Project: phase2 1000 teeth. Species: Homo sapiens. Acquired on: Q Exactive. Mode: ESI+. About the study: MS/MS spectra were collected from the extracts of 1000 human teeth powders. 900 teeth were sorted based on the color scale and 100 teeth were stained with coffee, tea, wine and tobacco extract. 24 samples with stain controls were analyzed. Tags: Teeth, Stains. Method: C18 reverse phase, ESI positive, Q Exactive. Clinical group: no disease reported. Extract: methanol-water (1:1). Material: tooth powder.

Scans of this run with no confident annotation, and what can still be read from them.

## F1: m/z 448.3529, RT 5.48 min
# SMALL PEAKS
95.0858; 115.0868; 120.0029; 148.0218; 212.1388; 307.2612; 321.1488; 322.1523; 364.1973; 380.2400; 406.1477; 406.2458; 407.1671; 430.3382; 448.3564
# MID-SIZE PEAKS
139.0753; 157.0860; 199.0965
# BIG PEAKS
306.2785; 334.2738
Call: Candidate ion formulas, none certain: C26H46N3O3+ 0.85. If right, neutral C26H45N3O3, [M+H]+. Under C26H46N3O3+: fragments: 334.2738 C21H36NO2+, 306.2785 C20H36NO+, 212.1388 C10H18N3O2+, 157.0860 C8H13O3+, 139.0753 C8H11O2+, 115.0868 C5H11N2O+, 95.0858 C7H11+. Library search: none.

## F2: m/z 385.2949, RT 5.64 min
# SMALL PEAKS
79.0546 [C6H7+]; 82.9452; 97.1012 [C7H13+]; 137.1327 [C10H17+]; 149.0962 [C10H13O+]; 149.1324 [C11H17+]; 213.1122 [C11H17O4+]; 215.1278 [C11H19O4+]; 233.2262 [C17H29+]; 243.2109; 251.2375 [C17H31O+]; 259.1545 [C13H23O5+]; 339.2203; 367.2696
# MID-SIZE PEAKS
81.0701 [C6H9+]; 83.0857 [C6H11+]; 93.0700 [C7H9+]; 95.0856 [C7H11+]; 107.0857 [C8H11+]; 109.1013 [C8H13+]; 121.1012 [C9H13+]; 123.1169 [C9H15+]; 135.1168 [C10H15+]; 153.1276 [C10H17O+]; 167.1069 [C10H15O2+]; 261.2214; 279.2319 [C18H31O2+]
# BIG PEAKS
323.2581 [C20H35O3+]
Call: C22H41O5+; most likely C22H40O5 as [M+H]+. No structure assigned.
Ranked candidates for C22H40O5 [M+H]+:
CCCCCCCC=CC(=O)CCCCCCCC(=O)OCCOCCO (in silico): 0.09
CCCCCC=CCC1OC1CCCCCCCC(=O)OCCOCCO (in silico): 0.04
not listed: 0.87

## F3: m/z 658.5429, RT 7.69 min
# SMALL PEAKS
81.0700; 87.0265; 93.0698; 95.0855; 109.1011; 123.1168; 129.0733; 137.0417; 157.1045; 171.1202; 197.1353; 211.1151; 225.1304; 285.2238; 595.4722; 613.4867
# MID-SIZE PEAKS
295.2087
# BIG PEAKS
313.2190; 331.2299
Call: Candidate ion formulas, none certain: C38H76NO5S+ 0.24. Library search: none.
